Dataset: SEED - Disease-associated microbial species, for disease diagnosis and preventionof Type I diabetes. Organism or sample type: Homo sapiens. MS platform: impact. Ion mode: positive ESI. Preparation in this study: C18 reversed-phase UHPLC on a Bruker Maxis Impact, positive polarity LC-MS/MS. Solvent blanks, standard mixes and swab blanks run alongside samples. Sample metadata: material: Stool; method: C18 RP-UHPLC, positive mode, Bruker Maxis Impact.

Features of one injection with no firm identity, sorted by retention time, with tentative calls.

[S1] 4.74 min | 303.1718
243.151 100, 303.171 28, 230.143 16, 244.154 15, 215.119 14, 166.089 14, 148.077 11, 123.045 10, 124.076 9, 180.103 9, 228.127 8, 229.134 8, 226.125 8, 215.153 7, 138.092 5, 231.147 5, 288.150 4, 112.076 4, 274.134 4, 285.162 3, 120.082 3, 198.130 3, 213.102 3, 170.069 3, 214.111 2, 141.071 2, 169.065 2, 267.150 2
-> Tentatively CCC1=C(C)C(=O)NC1=Cc1[nH]c(C)c(CCC(=O)O)c1C or a related isomer (C17H22N2O3, [M+H]+). Confidence 0.51.
Candidates for C17H22N2O3 [M+H]+, with the chance of each: CCC1=C(C)C(=O)NC1=Cc1[nH]c(C)c(CCC(=O)O)c1C 20%; CCC1=C(CC)C(=Cc2[nH]cc(CCC(=O)O)c2C)NC1=O 4%; CCC1=C(C)C(=O)NC1=Cc1cc(C)c(CCCC(=O)O)[nH]1 3%; other 73%
Peaks: 112.076 C6H10NO+; 123.045 C7H7O2+; 124.076 C7H10NO+; 138.092 C8H12NO+; 148.077 C9H10NO+; 166.089 C9H12NO2+; 180.103 C10H14NO2+; 215.119 C13H15N2O+ (C4H8O2 lost); 226.125 C15H16NO+ (C2H7NO2 lost); 229.134 C14H17N2O+ (C3H6O2 lost); 230.143 C14H18N2O+•; 243.151 C15H19N2O+ (C2H4O2 lost); 303.171 precursor

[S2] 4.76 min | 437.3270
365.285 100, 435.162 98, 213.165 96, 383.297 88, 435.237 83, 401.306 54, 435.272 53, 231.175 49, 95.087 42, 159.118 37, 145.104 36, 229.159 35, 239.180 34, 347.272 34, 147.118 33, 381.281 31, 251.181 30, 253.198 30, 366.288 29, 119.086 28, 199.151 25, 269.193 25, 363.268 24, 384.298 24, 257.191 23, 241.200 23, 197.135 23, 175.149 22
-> Likely formula C26H44O5 ([M+H]+, ion C26H45O5+). Confidence 0.76.
Peaks: 95.087 C7H11+; 119.086 C9H11+; 147.118 C11H15+; 159.118 C12H15+; 175.149 C13H19+; 197.135 C15H17+; 213.165 C16H21+; 229.159 C16H21O+; 231.175 C16H23O+; 239.180 C18H23+; 365.285 C26H37O+ (H8O4 lost); 383.297 C26H39O2+ (3 H2O lost); 401.306 C26H41O3+ (2 H2O lost)

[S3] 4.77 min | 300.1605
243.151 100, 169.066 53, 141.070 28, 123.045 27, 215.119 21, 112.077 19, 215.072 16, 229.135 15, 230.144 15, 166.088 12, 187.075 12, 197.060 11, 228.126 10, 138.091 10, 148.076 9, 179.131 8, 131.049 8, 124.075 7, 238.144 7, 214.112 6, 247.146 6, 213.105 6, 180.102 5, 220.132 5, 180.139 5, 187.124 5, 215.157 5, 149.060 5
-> Best ion formula, uncertain: C18H22NO3+. Confidence 0.69.
Peaks: 112.077 C6H10NO+; 123.045 C7H7O2+; 131.049 C9H7O+; 138.091 C8H12NO+; 141.070 C11H9+; 148.076 C9H10NO+; 149.060 C9H9O2+; 166.088 C9H12NO2+; 169.066 C12H9O+; 180.102 C10H14NO2+; 180.139 C11H18NO+; 187.075 C12H11O2+; 197.060 C13H9O2+; 215.072 C13H11O3+ (C5H11N lost)

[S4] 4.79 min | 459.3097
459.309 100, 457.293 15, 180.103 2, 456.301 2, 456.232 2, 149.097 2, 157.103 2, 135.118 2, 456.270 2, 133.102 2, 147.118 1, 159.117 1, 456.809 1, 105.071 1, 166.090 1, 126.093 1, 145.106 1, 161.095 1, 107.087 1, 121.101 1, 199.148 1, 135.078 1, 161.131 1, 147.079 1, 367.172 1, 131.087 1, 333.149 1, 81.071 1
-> Ion formula C26H44NaO5+; adduct and structure open. Another ion of the same compound would help confirm this.

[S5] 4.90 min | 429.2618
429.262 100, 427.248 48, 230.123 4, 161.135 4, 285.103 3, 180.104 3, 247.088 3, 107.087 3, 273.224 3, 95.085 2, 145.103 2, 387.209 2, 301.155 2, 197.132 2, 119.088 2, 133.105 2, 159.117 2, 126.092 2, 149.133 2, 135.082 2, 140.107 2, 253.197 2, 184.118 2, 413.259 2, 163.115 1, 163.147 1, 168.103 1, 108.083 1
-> Ion formula C24H38NaO5+; adduct and structure open. This scan alone may not settle the call.

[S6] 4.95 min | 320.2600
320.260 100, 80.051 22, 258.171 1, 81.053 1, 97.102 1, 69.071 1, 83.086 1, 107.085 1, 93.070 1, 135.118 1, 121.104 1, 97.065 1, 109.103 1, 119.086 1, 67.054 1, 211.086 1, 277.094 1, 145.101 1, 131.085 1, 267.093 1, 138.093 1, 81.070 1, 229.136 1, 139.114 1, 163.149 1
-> Tentatively 15-pyridin-1-ium-1-ylpentadecanoic acid, O=C(O)CCCCCCCCCCCCCC[n+]1ccccc1 or a related isomer (C20H34NO2, [M]+). Confidence 0.64.
Candidates for C20H34NO2 [M]+, with the chance of each: 15-pyridin-1-ium-1-ylpentadecanoic acid, O=C(O)CCCCCCCCCCCCCC[n+]1ccccc1 64%; other 36%
Peaks: 69.071 C5H9+; 80.051 C5H6N+; 83.086 C6H11+; 93.070 C7H9+; 97.102 C7H13+; 107.085 C8H11+; 320.260 precursor

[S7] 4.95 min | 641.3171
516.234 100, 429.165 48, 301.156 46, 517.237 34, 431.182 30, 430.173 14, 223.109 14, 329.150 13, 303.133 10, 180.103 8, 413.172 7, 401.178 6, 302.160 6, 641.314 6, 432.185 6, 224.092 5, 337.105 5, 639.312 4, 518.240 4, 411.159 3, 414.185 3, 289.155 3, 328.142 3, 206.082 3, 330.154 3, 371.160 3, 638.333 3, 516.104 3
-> Formula candidates: C33H45N4O9+, score 0.12. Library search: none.

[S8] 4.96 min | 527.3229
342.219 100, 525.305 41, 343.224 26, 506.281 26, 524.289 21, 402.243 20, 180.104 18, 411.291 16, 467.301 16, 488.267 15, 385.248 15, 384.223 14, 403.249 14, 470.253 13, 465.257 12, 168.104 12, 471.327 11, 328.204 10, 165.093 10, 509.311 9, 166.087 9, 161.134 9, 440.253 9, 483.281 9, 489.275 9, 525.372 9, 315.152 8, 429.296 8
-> Losses from the precursor: C2H4O2 to 467.301. Small ions: 161.134 C12H17+. No confident formula. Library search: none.

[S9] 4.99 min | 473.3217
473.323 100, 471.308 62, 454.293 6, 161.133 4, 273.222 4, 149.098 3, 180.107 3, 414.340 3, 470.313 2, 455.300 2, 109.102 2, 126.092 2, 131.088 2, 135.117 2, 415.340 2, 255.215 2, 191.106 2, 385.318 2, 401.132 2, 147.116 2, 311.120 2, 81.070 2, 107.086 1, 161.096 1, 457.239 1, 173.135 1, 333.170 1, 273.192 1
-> Small ions: 149.098 C10H13O+. Formula candidates: C28H45N2O2S+, score 0.11. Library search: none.

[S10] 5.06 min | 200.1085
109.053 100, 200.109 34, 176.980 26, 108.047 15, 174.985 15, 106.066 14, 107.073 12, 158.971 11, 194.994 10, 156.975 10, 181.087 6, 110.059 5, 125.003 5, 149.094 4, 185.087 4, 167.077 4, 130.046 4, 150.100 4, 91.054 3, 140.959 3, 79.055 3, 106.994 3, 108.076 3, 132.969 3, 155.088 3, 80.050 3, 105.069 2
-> Likely formula C13H13NO ([M+H]+, ion C13H14NO+). Confidence 0.84.
Peaks: 106.066 C7H8N+ (C6H6O lost); 107.073 C7H9N+•; 109.053 C6H7NO+•; 200.109 precursor

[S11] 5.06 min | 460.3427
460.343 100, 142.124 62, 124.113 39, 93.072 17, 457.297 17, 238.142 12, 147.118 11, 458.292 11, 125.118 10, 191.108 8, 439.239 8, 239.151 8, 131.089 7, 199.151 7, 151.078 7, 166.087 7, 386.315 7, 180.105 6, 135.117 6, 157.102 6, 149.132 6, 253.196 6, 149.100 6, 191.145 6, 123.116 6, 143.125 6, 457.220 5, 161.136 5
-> Small ions: 157.102 C12H13+, 147.118 C11H15+, 124.113 C8H14N+, 93.072 C7H9+. No confident formula. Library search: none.

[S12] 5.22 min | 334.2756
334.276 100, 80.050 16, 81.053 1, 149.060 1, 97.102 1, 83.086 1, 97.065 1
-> [M]+ of C21H36NO2; probably 16-pyridin-1-ium-1-ylhexadecanoic acid, O=C(O)CCCCCCCCCCCCCCC[n+]1ccccc1 or a near isomer. Confidence 0.72.
Candidates for C21H36NO2 [M]+, with the chance of each: 16-pyridin-1-ium-1-ylhexadecanoic acid, O=C(O)CCCCCCCCCCCCCCC[n+]1ccccc1 72%; other 28%
Peaks: 80.050 C5H6N+; 83.086 C6H11+; 97.102 C7H13+; 149.060 C9H9O2+; 334.276 precursor

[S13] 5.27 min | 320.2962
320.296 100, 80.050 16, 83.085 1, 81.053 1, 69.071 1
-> Likely formula C21H38NO ([M]+, ion C21H38NO+). Likely class: Pyridines and derivatives. Confidence 0.85.
Candidates for C21H38NO [M]+, with the chance of each: 16-pyridin-1-ium-1-ylhexadecan-1-ol, OCCCCCCCCCCCCCCCC[n+]1ccccc1 16%; other 84%
Peaks: 80.050 C5H6N+; 83.085 C6H11+; 320.296 precursor

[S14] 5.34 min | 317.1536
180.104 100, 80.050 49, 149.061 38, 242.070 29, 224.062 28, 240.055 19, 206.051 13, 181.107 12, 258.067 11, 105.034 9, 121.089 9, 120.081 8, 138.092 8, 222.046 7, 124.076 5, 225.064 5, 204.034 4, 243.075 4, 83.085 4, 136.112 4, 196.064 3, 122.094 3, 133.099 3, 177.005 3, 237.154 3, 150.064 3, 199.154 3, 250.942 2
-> Best ion formula, uncertain: C17H21N2O4+. This scan alone may not settle the call. Confidence 0.71.
Peaks: 80.050 C5H6N+; 105.034 C7H5O+; 120.081 C8H10N+; 124.076 C7H10NO+; 138.092 C8H12NO+; 149.061 C9H9O2+; 180.104 C10H14NO2+; 242.070 C13H10N2O3+•

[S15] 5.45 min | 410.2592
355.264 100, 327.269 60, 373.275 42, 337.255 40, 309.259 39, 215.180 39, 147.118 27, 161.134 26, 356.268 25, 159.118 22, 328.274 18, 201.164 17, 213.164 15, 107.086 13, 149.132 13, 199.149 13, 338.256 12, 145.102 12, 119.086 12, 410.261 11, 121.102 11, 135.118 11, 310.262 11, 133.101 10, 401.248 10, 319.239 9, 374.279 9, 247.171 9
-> Small ions: 161.134 C12H17+, 159.118 C12H15+, 147.118 C11H15+, 145.102 C11H13+, 135.118 C10H15+, 121.102 C9H13+, 119.086 C9H11+, 107.086 C8H11+. No confident formula. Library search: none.

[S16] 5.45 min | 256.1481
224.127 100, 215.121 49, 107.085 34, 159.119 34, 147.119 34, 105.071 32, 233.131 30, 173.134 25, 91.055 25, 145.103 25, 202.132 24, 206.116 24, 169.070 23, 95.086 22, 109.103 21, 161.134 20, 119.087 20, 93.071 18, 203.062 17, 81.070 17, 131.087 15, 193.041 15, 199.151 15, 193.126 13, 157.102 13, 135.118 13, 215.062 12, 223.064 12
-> Small ions: 173.134 C13H17+, 161.134 C12H17+, 159.119 C12H15+, 147.119 C11H15+, 145.103 C11H13+, 135.118 C10H15+, 119.087 C9H11+, 109.103 C8H13+, 105.071 C8H9+, 95.086 C7H11+, 93.071 C7H9+, 91.055 C7H7+. Often a marker: 91.055 (benzyl or tropylium); isomers are possible. No confident formula. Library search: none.

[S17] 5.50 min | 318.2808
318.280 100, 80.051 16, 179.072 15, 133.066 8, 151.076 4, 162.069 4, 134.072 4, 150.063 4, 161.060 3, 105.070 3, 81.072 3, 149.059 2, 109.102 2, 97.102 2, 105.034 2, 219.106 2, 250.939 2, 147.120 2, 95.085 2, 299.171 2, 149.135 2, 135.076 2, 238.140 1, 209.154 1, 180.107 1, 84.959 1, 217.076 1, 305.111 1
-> Small ions: 109.102 C8H13+, 105.070 C8H9+, 97.102 C7H13+, 81.072 C6H9+, 80.051 C5H6N+. No confident formula. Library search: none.

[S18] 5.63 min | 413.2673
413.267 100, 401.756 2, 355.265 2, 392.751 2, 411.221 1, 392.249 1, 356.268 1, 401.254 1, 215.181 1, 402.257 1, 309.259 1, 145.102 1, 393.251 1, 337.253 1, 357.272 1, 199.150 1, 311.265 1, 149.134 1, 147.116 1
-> Ion formula C24H38NaO4+; adduct and structure open.

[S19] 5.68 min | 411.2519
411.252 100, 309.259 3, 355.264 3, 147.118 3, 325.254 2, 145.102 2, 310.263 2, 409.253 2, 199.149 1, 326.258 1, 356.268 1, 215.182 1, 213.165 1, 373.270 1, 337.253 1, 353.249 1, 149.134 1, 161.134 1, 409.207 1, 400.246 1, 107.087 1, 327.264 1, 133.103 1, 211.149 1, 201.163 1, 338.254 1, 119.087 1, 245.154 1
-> [M+Na]+ of C24H36O4; best candidate, uncertain: 3,12-Diketocholanic acid, CC(CCC(=O)O)C1CCC2C3CCC4CC(=O)CCC4(C)C3CC(=O)C12C. Confidence 0.56.
Candidates for C24H36O4 [M+Na]+, with the chance of each: 3,12-Diketocholanic acid, CC(CCC(=O)O)C1CCC2C3CCC4CC(=O)CCC4(C)C3CC(=O)C12C 56%; other 44%
Peaks: 107.087 C8H11+; 119.087 C9H11+; 133.103 C10H13+; 145.102 C11H13+; 147.118 C11H15+; 149.134 C11H17+; 161.134 C12H17+; 199.149 C15H19+; 211.149 C16H19+; 213.165 C16H21+; 215.182 C16H23+; 337.253 C22H34NaO+ (C2H2O3 lost); 411.252 precursor
